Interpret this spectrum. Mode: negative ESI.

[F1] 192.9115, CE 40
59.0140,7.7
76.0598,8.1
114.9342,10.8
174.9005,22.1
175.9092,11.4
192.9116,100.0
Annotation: Likely inorganic or metal-containing ion. It comes off at 304 s.

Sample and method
Instrument: Thermo Orbitrap Exploris 120
This injection: run type: pooled QC; material: Tumor cells; chromatography: HILIC; Atlantis Premier BEH Z-HILIC Column (2.1 × 100 mm, 1.7 μm)
Project: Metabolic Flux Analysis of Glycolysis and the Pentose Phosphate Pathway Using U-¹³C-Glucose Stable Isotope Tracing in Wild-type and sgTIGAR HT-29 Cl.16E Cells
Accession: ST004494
